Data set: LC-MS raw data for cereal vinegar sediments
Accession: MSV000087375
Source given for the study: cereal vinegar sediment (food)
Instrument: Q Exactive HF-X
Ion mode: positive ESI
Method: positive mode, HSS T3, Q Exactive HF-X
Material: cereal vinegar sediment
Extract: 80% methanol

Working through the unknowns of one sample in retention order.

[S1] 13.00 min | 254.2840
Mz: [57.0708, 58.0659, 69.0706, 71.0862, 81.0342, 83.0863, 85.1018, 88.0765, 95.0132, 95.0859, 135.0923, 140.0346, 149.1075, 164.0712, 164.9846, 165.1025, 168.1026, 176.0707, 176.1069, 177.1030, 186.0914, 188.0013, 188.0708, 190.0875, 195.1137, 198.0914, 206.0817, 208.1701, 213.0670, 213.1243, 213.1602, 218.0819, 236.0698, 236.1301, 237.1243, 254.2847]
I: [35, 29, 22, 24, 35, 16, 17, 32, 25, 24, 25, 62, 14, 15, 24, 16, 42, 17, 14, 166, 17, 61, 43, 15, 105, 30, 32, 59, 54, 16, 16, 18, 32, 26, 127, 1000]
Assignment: Low-mass fragments fit 85.1018 C6H13+, 83.0863 C6H11+, 71.0862 C5H11+, 69.0706 C5H9+, 58.0659 C3H8N+, 57.0708 C4H9+. No formula scored well. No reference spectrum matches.

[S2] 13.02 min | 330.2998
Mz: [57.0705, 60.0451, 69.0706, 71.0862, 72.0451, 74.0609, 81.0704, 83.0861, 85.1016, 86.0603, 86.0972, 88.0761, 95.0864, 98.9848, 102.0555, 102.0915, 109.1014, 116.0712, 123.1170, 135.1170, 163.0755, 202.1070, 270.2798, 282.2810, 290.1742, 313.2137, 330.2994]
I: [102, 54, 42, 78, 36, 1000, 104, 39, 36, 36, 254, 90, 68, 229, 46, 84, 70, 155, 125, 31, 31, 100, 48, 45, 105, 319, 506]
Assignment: Low-mass fragments fit 123.1170 C9H15+, 116.0712 C5H10NO2+, 109.1014 C8H13+, 102.0915 C5H12NO+, 95.0864 C7H11+, 88.0761 C4H10NO+, 86.0972 C5H12N+, 81.0704 C6H9+, 74.0609 C3H8NO+, 71.0862 C5H11+, 60.0451 C2H6NO+, 57.0705 C4H9+. No formula scored well. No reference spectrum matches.

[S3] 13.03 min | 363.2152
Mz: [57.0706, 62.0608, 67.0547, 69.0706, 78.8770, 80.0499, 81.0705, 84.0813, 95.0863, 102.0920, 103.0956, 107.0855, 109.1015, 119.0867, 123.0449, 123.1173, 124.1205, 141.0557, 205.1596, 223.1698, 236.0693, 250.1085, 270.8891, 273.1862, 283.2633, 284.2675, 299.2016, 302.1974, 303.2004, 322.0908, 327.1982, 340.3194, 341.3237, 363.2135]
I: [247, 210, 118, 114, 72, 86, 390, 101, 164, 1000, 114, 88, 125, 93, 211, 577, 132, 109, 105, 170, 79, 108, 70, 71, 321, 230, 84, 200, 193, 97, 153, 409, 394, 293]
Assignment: Low-mass fragments fit 141.0557 C7H9O3+, 123.1173 C9H15+, 123.0449 C7H7O2+, 119.0867 C9H11+, 109.1015 C8H13+, 107.0855 C8H11+, 102.0920 C5H12NO+, 95.0863 C7H11+, 84.0813 C5H10N+, 81.0705 C6H9+, 80.0499 C5H6N+, 69.0706 C5H9+, 67.0547 C5H7+, 62.0608 C2H8NO+, 57.0706 C4H9+. No formula scored well. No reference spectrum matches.

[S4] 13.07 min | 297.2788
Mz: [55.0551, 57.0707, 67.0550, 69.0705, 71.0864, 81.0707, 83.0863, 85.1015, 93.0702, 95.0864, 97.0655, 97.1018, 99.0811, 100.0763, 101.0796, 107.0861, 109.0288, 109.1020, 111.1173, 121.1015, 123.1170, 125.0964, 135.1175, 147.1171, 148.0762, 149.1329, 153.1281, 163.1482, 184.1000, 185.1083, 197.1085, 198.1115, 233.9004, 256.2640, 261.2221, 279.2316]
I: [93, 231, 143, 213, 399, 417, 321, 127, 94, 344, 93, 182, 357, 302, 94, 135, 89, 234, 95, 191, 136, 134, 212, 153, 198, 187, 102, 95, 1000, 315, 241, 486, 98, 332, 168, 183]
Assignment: The ion is C19H37O2+. Class: Fatty Acyls.
Peak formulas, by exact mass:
  m/z 55.0551 C4H7+
  m/z 57.0707 C4H9+
  m/z 67.0550 C5H7+
  m/z 69.0705 C5H9+
  m/z 71.0864 C5H11+
  m/z 81.0707 C6H9+
  m/z 83.0863 C6H11+
  m/z 85.1015 C6H13+
  m/z 93.0702 C7H9+
  m/z 95.0864 C7H11+
  m/z 97.0655 C6H9O+
  m/z 97.1018 C7H13+
  m/z 99.0811 C6H11O+
  m/z 107.0861 C8H11+
  m/z 109.1020 C8H13+
  m/z 111.1173 C8H15+
  m/z 121.1015 C9H13+
  m/z 123.1170 C9H15+
  m/z 125.0964 C8H13O+
  m/z 135.1175 C10H15+
  m/z 147.1171 C11H15+
  m/z 149.1329 C11H17+
  m/z 153.1281 C10H17O+
  m/z 163.1482 C12H19+

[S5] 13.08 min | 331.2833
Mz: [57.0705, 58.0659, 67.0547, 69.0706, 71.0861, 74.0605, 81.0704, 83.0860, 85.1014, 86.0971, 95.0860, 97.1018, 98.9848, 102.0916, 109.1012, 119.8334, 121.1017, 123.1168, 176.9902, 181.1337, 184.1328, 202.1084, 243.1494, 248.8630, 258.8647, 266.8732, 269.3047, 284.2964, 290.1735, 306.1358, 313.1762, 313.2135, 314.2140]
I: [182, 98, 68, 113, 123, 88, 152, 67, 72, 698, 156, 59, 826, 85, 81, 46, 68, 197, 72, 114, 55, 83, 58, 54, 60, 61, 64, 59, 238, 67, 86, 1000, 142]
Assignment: Low-mass fragments fit 123.1168 C9H15+, 121.1017 C9H13+, 109.1012 C8H13+, 102.0916 C5H12NO+, 97.1018 C7H13+, 95.0860 C7H11+, 86.0971 C5H12N+, 85.1014 C6H13+, 83.0860 C6H11+, 81.0704 C6H9+, 74.0605 C3H8NO+, 71.0861 C5H11+, 69.0706 C5H9+, 67.0547 C5H7+, 58.0659 C3H8N+, 57.0705 C4H9+. No formula scored well. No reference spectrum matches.

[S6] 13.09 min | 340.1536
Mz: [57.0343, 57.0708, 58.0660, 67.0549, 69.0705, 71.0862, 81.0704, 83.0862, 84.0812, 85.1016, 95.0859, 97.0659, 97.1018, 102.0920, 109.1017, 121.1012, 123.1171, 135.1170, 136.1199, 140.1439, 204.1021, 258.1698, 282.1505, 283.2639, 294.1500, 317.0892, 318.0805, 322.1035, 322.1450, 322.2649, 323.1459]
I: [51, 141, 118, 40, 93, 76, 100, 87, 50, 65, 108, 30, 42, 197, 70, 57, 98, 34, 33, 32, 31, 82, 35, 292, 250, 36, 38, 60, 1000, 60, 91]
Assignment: Ion formula probably C20H22NO4+.
Peak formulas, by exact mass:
  m/z 57.0343 C3H5O+
  m/z 57.0708 C4H9+
  m/z 69.0705 C5H9+
  m/z 71.0862 C5H11+
  m/z 81.0704 C6H9+
  m/z 83.0862 C6H11+
  m/z 85.1016 C6H13+
  m/z 95.0859 C7H11+
  m/z 97.1018 C7H13+
  m/z 109.1017 C8H13+
  m/z 121.1012 C9H13+
  m/z 123.1171 C9H15+
  m/z 294.1500 C19H20NO2+ (loss of CH2O2)
  m/z 322.1450 C20H20NO3+ (loss of H2O)

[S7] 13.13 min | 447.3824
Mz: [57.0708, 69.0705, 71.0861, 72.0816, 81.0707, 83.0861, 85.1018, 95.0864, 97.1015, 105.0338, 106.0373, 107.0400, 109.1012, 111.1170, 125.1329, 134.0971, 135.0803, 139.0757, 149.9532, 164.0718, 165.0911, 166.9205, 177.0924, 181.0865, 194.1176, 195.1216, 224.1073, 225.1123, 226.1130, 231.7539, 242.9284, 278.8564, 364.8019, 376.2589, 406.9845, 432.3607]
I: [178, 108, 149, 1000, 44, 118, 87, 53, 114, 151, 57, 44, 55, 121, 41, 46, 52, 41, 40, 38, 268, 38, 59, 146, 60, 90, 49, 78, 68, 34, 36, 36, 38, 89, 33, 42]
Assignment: Ion formula probably C29H51O3+. This spectrum alone may not be enough to confirm it.
Peak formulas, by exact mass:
  m/z 57.0708 C4H9+
  m/z 69.0705 C5H9+
  m/z 71.0861 C5H11+
  m/z 81.0707 C6H9+
  m/z 83.0861 C6H11+
  m/z 85.1018 C6H13+
  m/z 95.0864 C7H11+
  m/z 97.1015 C7H13+
  m/z 105.0338 C7H5O+
  m/z 109.1012 C8H13+
  m/z 111.1170 C8H15+
  m/z 125.1329 C9H17+
  m/z 135.0803 C9H11O+
  m/z 139.0757 C8H11O2+
  m/z 165.0911 C10H13O2+
  m/z 177.0924 C11H13O2+
  m/z 181.0865 C10H13O3+

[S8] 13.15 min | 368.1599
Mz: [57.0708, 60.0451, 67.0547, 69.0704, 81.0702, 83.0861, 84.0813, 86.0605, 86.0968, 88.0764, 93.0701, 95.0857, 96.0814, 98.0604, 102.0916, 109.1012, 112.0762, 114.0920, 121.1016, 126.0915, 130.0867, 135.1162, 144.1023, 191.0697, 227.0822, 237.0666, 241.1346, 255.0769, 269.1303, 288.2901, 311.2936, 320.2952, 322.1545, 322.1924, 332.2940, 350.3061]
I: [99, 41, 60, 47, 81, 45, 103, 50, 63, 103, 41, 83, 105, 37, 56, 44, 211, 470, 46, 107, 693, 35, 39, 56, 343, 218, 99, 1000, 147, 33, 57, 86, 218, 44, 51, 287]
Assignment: Likely formula C20H21N3O4 ([M+H]+, ion C20H22N3O4+).
Peak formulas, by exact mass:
  m/z 57.0708 C4H9+
  m/z 60.0451 C2H6NO+
  m/z 67.0547 C5H7+
  m/z 69.0704 C5H9+
  m/z 81.0702 C6H9+
  m/z 83.0861 C6H11+
  m/z 84.0813 C5H10N+
  m/z 86.0605 C4H8NO+
  m/z 86.0968 C5H12N+
  m/z 88.0764 C4H10NO+
  m/z 93.0701 C7H9+
  m/z 95.0857 C7H11+
  m/z 96.0814 C6H10N+
  m/z 102.0916 C5H12NO+
  m/z 109.1012 C8H13+
  m/z 112.0762 C6H10NO+
  m/z 114.0920 C6H12NO+
  m/z 121.1016 C9H13+
  m/z 126.0915 C7H12NO+
  m/z 130.0867 C6H12NO2+
  m/z 227.0822 C13H11N2O2+
  m/z 237.0666 C14H9N2O2+
  m/z 241.1346 C15H17N2O+
  m/z 255.0769 C14H11N2O3+
  m/z 269.1303 C16H17N2O2+ (loss of C4H5NO2)

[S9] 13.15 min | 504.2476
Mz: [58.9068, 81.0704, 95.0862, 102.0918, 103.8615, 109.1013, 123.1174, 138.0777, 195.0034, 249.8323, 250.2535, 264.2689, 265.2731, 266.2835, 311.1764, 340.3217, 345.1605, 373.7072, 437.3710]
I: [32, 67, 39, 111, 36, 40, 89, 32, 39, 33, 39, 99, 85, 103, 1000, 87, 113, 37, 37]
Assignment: Low-mass fragments fit 123.1174 C9H15+, 102.0918 C5H12NO+, 81.0704 C6H9+. No formula scored well. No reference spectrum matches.

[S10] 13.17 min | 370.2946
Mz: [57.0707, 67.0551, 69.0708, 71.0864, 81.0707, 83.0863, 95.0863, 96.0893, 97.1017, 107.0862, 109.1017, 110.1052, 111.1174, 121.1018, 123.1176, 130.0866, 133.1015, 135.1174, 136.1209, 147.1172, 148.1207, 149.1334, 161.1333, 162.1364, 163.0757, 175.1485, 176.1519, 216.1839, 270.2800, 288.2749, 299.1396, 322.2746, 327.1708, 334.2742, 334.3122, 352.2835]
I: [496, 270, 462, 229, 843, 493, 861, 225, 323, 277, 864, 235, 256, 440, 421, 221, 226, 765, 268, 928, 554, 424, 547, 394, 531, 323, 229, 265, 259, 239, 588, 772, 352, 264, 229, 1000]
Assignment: The ion is C21H40NO4+.
Peak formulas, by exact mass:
  m/z 57.0707 C4H9+
  m/z 67.0551 C5H7+
  m/z 69.0708 C5H9+
  m/z 71.0864 C5H11+
  m/z 81.0707 C6H9+
  m/z 83.0863 C6H11+
  m/z 95.0863 C7H11+
  m/z 97.1017 C7H13+
  m/z 107.0862 C8H11+
  m/z 109.1017 C8H13+
  m/z 111.1174 C8H15+
  m/z 121.1018 C9H13+
  m/z 123.1176 C9H15+
  m/z 130.0866 C6H12NO2+
  m/z 133.1015 C10H13+
  m/z 135.1174 C10H15+
  m/z 147.1172 C11H15+
  m/z 149.1334 C11H17+
  m/z 161.1333 C12H17+
  m/z 163.0757 C10H11O2+
  m/z 175.1485 C13H19+
  m/z 270.2800 C17H36NO+
  m/z 322.2746 C20H36NO2+ (loss of CH4O2)

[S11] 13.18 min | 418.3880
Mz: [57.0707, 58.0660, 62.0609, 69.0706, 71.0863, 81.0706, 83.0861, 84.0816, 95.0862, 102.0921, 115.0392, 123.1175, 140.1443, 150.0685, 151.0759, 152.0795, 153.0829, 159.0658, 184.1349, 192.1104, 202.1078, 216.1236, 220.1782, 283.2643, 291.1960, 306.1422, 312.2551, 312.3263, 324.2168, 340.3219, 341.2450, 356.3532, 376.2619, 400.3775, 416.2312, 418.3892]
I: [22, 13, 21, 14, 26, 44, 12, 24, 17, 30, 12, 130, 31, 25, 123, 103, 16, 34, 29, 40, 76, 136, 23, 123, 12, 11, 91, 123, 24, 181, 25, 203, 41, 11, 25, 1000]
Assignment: Formula candidates: C24H52NO4+ (score 0.85, explains 68%). Assuming C24H52NO4+: main product ions: 356.3532 C22H46NO2+, 340.3219 C21H42NO2+, 312.3263 C20H42NO+, 184.1349 C10H18NO2+, 140.1443 C9H18N+, 123.1175 C9H15+, 115.0392 C5H7O3+, 102.0921 C5H12NO+, 95.0862 C7H11+, 84.0816 C5H10N+, 83.0861 C6H11+, 81.0706 C6H9+, 71.0863 C5H11+, 69.0706 C5H9+, 62.0609 C2H8NO+, 58.0660 C3H8N+, 57.0707 C4H9+. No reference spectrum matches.

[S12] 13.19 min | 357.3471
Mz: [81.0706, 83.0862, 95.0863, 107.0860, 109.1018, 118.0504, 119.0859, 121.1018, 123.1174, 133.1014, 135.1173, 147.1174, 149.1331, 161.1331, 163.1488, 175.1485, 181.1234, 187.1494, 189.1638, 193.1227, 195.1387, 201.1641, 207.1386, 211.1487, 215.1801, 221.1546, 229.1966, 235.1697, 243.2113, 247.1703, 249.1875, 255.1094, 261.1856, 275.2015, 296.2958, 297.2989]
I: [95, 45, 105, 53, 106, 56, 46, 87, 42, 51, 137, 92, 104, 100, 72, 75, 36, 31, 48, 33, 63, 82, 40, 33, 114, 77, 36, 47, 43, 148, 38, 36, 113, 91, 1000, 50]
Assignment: Low-mass fragments fit 149.1331 C11H17+, 147.1174 C11H15+, 135.1173 C10H15+, 133.1014 C10H13+, 121.1018 C9H13+, 118.0504 C4H8NO3+, 109.1018 C8H13+, 107.0860 C8H11+, 95.0863 C7H11+, 81.0706 C6H9+. Formula candidates: C21H45N2O2+ (score 0.25, explains 68%). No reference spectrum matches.

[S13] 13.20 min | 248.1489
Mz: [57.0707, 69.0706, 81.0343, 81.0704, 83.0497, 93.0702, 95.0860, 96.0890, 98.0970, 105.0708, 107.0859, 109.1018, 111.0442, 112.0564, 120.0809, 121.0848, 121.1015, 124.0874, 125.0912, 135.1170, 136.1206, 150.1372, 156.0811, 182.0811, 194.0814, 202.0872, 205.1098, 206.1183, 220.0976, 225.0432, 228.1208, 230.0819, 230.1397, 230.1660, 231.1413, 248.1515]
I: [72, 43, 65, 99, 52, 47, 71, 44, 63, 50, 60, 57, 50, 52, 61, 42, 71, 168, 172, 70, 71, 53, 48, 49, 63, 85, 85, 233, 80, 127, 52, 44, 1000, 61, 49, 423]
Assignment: Ion formula probably C11H22NO5+.
Peak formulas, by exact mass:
  m/z 57.0707 C4H9+
  m/z 69.0706 C5H9+
  m/z 81.0343 C5H5O+
  m/z 81.0704 C6H9+
  m/z 83.0497 C5H7O+
  m/z 93.0702 C7H9+
  m/z 95.0860 C7H11+
  m/z 98.0970 C6H12N+
  m/z 105.0708 C8H9+
  m/z 107.0859 C8H11+
  m/z 109.1018 C8H13+
  m/z 111.0442 C6H7O2+
  m/z 120.0809 C8H10N+
  m/z 121.1015 C9H13+
  m/z 135.1170 C10H15+
  m/z 182.0811 C9H12NO3+ (loss of C2H10O2)
  m/z 230.1397 C11H20NO4+ (loss of H2O)
  m/z 248.1515 C11H22NO5+ precursor

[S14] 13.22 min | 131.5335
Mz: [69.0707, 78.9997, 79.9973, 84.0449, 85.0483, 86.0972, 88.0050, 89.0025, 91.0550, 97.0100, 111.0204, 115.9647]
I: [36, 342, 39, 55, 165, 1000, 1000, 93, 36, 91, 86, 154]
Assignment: No formula scored well. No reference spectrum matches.

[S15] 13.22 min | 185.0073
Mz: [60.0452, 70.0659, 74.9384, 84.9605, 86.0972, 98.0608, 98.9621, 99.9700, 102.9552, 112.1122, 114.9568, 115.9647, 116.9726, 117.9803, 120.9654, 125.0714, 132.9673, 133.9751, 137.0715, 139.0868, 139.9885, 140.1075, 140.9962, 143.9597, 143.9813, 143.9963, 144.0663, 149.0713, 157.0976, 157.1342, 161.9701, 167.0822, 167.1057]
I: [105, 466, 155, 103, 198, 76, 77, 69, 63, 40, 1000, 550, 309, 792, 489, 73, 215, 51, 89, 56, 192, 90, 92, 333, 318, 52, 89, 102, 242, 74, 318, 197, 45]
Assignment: Reads as inorganic or metal-containing ion.

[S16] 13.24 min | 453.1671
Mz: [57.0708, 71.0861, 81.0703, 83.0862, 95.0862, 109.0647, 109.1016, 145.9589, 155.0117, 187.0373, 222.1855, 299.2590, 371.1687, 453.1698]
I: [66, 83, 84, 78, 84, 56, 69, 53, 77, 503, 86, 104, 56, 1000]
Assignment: Low-mass fragments fit 109.1016 C8H13+, 95.0862 C7H11+, 83.0862 C6H11+, 81.0703 C6H9+, 71.0861 C5H11+. No formula scored well. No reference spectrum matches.
